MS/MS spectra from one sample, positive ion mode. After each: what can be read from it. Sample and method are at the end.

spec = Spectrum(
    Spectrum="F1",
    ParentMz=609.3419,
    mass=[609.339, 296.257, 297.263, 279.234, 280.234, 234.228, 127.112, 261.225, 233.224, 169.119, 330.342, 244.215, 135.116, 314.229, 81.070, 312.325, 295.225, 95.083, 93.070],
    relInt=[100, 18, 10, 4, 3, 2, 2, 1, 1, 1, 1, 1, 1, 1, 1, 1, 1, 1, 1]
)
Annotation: Composition C34H50NaO8+; not identified further. This ion alone may not settle the call. RT = 437 s

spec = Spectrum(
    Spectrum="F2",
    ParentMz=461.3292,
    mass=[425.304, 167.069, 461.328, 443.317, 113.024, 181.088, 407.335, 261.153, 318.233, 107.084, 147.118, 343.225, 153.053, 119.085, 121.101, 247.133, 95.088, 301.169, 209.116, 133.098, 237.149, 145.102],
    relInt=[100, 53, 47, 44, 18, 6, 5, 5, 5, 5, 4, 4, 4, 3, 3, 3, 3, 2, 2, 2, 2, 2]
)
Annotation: Ion formula probably C28H45O5+. This scan alone may not settle the call. RT = 421 s.
Fragment ions: 113.024: C5H5O3+ | 425.304: C28H41O3+ | 443.317: C28H43O4+ | 461.328: precursor

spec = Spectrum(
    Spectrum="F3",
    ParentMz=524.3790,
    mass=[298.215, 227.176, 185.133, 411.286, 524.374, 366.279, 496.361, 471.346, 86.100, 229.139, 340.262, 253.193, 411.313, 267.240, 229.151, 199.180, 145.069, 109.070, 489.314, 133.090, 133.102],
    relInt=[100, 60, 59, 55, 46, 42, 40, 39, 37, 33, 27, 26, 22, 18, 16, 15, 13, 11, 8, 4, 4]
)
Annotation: Ion formula probably C27H50N5O5+. This scan alone may not settle the call. RT = 416 s.
Fragment ions: 133.102: C10H13+ | 185.133: C14H17+ | 199.180: C11H23N2O+ | 227.176: C12H23N2O2+ | 366.279: C25H36NO+ | 411.286: C22H39N2O5+ | 496.361: C26H48N4O5+•

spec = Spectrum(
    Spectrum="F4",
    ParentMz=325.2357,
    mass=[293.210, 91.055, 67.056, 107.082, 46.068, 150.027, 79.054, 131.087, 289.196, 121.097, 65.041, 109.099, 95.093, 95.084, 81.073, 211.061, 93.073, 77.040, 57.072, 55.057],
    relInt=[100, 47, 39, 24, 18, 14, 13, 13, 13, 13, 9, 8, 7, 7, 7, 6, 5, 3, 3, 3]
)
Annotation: Likely formula C19H32O4 ([M+H]+, ion C19H33O4+). This scan alone may not settle the call. RT = 418 s.
Fragment ions: 79.054: C6H7+ | 91.055: C7H7+ | 131.087: C10H11+ | 293.210: C18H29O3+

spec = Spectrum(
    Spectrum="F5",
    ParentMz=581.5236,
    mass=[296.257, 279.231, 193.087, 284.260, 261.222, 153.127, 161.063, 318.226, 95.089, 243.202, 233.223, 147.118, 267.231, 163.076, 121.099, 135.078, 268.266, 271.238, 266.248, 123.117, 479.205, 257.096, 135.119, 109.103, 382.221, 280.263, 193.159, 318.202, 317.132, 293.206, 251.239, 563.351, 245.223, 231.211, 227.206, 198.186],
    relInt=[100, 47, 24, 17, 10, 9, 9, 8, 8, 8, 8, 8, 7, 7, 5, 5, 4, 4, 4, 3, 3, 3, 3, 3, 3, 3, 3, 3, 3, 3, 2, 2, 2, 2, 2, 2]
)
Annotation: Small ions: 147.118 C11H15+. Ranked ion formulas (unconfirmed): C35H69N2O4+ 0.12. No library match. RT = 429 s

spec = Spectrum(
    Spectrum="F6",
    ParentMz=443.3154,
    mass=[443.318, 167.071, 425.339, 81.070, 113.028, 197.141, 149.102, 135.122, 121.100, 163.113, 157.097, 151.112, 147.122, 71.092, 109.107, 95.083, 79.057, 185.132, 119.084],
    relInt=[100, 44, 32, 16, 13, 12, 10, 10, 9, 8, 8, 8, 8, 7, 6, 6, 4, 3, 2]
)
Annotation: Composition C28H43O4+; not identified further. RT = 446 s

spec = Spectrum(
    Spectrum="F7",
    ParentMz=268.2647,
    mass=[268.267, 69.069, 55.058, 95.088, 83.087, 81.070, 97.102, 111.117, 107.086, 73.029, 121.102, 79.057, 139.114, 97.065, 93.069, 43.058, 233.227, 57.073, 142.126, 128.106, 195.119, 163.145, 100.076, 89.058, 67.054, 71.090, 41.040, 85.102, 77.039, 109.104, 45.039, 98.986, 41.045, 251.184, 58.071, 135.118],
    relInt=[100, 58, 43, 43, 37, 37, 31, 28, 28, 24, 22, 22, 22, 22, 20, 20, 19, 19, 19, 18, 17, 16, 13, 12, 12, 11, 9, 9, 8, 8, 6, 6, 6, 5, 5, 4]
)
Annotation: Mass differences fit H2O + NH3 to 233.227. Small ions: 111.117 C8H15+, 97.102 C7H13+, 85.102 C6H13+, 81.070 C6H9+, 67.054 C5H7+. No confident formula. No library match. RT = 428 s

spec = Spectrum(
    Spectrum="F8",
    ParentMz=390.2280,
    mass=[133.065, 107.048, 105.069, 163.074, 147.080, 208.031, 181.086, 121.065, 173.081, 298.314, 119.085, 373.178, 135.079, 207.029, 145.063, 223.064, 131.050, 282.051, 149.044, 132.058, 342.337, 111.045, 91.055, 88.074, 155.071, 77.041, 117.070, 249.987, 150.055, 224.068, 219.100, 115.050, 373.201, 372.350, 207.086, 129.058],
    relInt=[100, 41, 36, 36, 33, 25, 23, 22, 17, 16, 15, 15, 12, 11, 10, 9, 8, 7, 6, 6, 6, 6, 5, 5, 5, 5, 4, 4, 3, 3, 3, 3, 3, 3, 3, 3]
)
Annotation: Ion formula probably C22H32NO5+. RT = 441 s.
Fragment ions: 91.055: C7H7+ | 105.069: C8H9+ | 117.070: C9H9+ | 119.085: C9H11+ | 121.065: C8H9O+ | 131.050: C9H7O+ | 133.065: C9H9O+ | 147.080: C10H11O+ | 149.044: C5H9O5+ | 155.071: C8H11O3+ | 173.081: C8H13O4+ | 181.086: C10H13O3+ | 207.029: C10H7O5+

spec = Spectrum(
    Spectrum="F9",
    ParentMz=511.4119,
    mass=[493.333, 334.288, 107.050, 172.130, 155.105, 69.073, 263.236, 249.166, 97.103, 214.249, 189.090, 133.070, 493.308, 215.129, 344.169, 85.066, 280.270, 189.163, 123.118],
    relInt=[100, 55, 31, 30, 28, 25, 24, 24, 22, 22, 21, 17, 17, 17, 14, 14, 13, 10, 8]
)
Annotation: Small ions: 123.118 C9H15+, 107.050 C7H7O+. No confident formula. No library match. RT = 439 s

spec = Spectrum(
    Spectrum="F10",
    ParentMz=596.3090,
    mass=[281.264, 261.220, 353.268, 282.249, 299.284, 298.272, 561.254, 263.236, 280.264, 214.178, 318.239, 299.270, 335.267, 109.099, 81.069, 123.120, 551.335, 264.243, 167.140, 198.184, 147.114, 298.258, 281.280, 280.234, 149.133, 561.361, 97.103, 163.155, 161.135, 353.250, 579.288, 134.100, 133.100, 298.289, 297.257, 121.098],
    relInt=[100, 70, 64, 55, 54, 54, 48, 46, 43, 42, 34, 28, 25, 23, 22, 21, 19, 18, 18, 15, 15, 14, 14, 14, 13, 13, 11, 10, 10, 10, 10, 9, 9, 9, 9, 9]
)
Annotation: Small ions: 163.155 C6H19N4O+, 149.133 C11H17+, 81.069 C6H9+. No confident formula. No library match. RT = 441 s

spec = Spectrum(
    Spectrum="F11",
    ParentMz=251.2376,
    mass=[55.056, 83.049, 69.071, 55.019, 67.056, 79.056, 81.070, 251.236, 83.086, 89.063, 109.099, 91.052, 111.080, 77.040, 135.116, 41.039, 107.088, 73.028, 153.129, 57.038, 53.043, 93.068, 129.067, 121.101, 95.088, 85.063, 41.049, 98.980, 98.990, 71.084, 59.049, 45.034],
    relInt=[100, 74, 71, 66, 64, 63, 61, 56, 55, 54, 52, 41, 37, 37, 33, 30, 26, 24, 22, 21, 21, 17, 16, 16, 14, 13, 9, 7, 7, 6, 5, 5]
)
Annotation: Small ions: 153.129 C10H17O+, 83.086 C6H11+, 81.070 C6H9+, 59.049 C3H7O+, 41.039 C3H5+. No confident formula. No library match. RT = 428 s

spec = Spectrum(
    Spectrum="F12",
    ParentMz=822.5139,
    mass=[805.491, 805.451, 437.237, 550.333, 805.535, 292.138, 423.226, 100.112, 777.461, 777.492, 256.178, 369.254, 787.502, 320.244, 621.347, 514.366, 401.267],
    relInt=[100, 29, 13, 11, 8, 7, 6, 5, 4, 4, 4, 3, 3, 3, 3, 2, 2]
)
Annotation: Mass differences fit NH3 to 805.491. Small ions: 100.112 C6H14N+. No confident formula. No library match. RT = 446 s

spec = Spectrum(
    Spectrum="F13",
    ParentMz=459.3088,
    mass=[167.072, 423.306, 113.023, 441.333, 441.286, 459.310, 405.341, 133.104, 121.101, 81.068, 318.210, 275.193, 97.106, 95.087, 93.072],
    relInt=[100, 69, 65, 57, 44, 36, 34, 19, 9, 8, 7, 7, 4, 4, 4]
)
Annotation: Ion formula probably C28H43O5+. This scan alone may not settle the call. Much of the strong signal is not assigned to this ion. RT = 425 s

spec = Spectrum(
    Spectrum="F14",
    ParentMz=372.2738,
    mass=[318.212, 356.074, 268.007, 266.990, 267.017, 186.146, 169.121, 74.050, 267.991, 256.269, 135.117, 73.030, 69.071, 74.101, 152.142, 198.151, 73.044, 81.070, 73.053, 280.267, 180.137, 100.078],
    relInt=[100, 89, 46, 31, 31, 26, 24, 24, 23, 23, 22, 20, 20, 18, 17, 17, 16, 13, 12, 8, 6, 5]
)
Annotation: Small ions: 135.117 C10H15+, 81.070 C6H9+, 69.071 C5H9+. No confident formula. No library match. RT = 418 s

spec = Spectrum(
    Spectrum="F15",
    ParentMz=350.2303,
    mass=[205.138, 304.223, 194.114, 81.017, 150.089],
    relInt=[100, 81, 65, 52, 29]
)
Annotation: Ion formula probably C18H33NNaO4+. RT = 449 s.
Fragment ions: 150.089: C7H13NNaO+ | 194.114: C9H17NNaO2+ | 304.223: C17H31NNaO2+

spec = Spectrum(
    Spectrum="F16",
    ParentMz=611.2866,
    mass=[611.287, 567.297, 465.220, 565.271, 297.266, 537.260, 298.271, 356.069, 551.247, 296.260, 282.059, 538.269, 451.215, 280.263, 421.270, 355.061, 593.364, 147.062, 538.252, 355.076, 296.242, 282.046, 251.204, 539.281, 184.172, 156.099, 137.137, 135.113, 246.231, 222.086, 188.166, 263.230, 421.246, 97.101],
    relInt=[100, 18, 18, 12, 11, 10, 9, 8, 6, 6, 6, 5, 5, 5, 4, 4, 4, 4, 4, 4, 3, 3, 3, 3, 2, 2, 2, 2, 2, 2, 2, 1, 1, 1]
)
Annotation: Ion formula probably C35H39N4O6+. RT = 447 s

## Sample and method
Source given for the study: unidentified soil organisms
Mass spectrometer: TripleTOF 5600
Study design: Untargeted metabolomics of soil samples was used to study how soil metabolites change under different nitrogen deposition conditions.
Material: soil
Method: positive mode, TripleTOF 5600
Title: Nitrogen deposition soil samples
